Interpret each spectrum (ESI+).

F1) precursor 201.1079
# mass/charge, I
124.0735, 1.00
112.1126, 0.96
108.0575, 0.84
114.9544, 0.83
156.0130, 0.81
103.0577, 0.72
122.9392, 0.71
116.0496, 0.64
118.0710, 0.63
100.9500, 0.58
Fragments with one fitting formula: 112.1126 C7H14N+. tR 204 s.

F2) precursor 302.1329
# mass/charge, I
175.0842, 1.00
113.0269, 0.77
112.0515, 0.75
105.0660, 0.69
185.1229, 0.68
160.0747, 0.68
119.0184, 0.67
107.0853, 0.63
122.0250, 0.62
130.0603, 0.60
Fragments with one fitting formula: 107.0853 C8H11+, 105.0660 C3H9N2O2+. tR 241 s.

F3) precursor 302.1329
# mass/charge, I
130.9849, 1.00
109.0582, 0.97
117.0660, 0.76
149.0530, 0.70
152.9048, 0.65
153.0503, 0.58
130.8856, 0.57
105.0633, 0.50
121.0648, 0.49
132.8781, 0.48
Fragments with one fitting formula: 121.0648 C8H9O+, 117.0660 C4H9N2O2+. tR 212 s.

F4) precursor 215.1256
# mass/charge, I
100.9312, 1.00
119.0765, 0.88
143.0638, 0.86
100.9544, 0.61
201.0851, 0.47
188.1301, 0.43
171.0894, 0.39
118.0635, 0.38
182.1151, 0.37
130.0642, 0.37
Unknown. tR 243 s.

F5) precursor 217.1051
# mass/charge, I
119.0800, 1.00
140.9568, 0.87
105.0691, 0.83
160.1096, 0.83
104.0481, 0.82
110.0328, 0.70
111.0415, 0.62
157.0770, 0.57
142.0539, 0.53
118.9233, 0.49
Not annotated. tR 195 s.

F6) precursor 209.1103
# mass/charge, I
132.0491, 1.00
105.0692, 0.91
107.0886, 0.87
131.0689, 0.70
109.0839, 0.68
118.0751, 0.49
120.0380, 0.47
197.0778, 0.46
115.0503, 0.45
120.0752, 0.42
Unknown. tR 220 s.

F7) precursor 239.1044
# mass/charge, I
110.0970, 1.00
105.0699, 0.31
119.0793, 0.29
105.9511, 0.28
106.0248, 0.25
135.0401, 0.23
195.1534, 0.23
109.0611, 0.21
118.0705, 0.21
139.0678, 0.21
Fragments with one fitting formula: 110.0970 C7H12N+, 105.0699 C8H9+. tR 262 s.

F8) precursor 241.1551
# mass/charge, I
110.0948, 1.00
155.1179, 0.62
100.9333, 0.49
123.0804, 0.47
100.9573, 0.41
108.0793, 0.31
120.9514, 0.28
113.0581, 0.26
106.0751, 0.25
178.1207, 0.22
Fragments with one fitting formula: 155.1179 C8H15N2O+. tR 256 s.

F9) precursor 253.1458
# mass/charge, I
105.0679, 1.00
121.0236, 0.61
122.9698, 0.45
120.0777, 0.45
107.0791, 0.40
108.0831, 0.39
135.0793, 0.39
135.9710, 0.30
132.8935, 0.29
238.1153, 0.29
No confident match or formula. tR 247 s.

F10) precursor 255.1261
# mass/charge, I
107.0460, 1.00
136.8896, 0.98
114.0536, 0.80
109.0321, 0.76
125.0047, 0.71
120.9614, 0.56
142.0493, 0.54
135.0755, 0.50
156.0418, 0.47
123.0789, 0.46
No annotation. tR 226 s.

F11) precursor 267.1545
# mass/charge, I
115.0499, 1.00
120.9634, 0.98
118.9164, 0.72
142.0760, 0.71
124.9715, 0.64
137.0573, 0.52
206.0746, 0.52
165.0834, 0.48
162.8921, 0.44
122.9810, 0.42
Unassigned. tR 225 s.

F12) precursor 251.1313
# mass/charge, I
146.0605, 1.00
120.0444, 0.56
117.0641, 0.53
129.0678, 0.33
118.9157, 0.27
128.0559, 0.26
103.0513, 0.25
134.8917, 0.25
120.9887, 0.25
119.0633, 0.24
No confident match or formula. tR 238 s.

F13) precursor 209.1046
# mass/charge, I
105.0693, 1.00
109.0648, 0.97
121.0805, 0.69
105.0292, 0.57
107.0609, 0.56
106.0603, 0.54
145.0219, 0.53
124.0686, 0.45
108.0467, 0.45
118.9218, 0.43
Fragments with one fitting formula: 107.0609 C6H7N2+. tR 235 s.

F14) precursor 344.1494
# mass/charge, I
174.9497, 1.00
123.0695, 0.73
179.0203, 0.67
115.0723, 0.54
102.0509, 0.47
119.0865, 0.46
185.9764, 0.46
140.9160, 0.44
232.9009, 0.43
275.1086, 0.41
Best ion formula, uncertain: C19H22NO5+. Much of the strong signal is not assigned to this ion. tR 239 s.

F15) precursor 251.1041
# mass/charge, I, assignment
146.0597, 1.00, C9H8NO+ (C3H7NO3 lost)
120.0447, 0.34, C7H6NO+ (C5H9NO3 lost)
132.0452, 0.26, C8H6NO+ (C4H9NO3 lost)
118.0649, 0.22, C8H8N+ (C4H7NO4 lost)
104.0501, 0.12, C7H6N+ (C5H9NO4 lost)
128.0492, 0.11, C9H6N+ (C3H9NO4 lost)
147.0611, 0.08, 
121.0479, 0.06, 
101.0391, 0.04, C8H5+ (C4H10N2O4 lost)
136.9275, 0.04, 
Best ion formula, uncertain: C12H15N2O4+. (p = 0.73). tR 196 s.

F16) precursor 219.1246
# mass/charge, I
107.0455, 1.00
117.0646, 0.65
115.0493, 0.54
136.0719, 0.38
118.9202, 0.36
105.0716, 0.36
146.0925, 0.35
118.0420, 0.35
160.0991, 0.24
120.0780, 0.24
Unassigned. tR 219 s.

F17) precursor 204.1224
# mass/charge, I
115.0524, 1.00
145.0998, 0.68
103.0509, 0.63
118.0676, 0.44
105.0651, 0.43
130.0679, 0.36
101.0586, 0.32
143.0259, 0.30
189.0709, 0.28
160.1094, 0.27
Unknown. tR 246 s.

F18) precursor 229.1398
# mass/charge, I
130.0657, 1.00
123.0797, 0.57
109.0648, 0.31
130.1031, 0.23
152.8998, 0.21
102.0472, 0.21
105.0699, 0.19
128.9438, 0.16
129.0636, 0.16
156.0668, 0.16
Unknown. tR 249 s.

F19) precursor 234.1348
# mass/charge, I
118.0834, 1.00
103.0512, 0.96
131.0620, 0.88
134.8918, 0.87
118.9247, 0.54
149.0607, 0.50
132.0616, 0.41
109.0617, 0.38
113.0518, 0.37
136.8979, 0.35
Unassigned. tR 257 s.

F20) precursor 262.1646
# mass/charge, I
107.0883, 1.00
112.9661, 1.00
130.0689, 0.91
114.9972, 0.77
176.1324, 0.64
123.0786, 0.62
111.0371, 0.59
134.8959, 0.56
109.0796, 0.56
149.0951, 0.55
No confident match or formula. tR 198 s.

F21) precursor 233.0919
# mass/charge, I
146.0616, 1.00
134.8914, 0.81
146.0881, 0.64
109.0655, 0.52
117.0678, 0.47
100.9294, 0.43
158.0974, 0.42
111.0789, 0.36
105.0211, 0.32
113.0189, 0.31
Best ion formula, uncertain: C12H13N2O3+. This scan alone may not settle the call. Much of the strong signal is not assigned to this ion. tR 206 s.

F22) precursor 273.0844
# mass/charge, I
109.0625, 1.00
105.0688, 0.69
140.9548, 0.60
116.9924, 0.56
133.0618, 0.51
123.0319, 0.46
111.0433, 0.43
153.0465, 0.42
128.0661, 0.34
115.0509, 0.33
Unassigned. tR 203 s.

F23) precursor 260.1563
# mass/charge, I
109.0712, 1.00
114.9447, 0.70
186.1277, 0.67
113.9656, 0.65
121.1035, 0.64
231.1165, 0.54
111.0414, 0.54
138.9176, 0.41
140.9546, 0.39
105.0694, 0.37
No annotation. tR 240 s.

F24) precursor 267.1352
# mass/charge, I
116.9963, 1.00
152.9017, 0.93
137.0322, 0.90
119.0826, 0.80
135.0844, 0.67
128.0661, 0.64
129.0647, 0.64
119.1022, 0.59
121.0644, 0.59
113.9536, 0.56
No confident match or formula. tR 248 s.

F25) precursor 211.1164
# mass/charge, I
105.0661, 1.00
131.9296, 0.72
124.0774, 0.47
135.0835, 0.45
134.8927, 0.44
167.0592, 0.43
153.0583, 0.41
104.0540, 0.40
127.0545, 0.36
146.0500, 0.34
Fragments with one fitting formula: 105.0661 C3H9N2O2+. tR 217 s.

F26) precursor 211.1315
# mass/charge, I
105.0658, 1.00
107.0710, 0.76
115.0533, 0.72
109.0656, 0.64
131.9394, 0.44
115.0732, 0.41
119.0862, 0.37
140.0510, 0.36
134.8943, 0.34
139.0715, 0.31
Not annotated. tR 258 s.

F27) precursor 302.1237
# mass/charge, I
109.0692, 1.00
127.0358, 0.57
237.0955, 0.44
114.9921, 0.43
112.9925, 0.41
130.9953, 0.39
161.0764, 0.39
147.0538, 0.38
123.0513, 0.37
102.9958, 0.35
Unknown. tR 214 s.

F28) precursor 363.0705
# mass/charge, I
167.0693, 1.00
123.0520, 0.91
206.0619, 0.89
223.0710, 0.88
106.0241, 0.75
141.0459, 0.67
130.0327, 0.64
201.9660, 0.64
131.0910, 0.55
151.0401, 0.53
Unassigned. tR 252 s.

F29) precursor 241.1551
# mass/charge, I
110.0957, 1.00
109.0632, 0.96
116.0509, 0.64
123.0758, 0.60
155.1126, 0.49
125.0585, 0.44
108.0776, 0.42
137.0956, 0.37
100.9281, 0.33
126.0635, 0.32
Best ion formula, uncertain: C12H21N2O3+. This scan alone may not settle the call. Much of the strong signal is not assigned to this ion. tR 213 s.

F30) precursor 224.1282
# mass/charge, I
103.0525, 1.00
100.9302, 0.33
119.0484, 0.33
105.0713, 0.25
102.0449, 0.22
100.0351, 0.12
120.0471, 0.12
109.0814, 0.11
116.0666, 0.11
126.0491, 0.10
Best ion formula, uncertain: C12H18NO3+. Much of the strong signal is not assigned to this ion. tR 237 s.

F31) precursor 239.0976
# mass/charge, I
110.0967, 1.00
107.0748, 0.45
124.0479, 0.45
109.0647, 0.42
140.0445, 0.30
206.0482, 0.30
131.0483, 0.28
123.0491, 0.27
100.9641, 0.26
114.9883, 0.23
Fragments with one fitting formula: 110.0967 C7H12N+. tR 193 s.

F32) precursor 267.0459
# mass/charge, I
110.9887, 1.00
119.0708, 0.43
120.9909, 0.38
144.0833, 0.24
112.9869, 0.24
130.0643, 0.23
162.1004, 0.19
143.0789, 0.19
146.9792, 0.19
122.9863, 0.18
Unassigned. tR 192 s.

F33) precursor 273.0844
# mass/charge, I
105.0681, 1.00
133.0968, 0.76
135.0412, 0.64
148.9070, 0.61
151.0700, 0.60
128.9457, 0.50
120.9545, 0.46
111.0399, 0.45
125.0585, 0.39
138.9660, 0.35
Best ion formula, uncertain: C12H14N2NaO4+. Another ion of the same compound would help confirm this. Much of the strong signal is not assigned to this ion. tR 229 s.

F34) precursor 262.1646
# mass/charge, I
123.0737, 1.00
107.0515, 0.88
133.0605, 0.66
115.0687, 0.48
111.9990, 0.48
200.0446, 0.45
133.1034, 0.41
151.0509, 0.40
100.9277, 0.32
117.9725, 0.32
Unknown. tR 233 s.

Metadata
Listed for the study as a whole: rat, mouse
MS platform: 6530 QTOF/MS
Preparation in this study: Plasma samples from orally dosed animals analysed by LC-MS/MS on an Agilent 6530 QTOF.
This injection: time: 2 h; material: plasma
Study: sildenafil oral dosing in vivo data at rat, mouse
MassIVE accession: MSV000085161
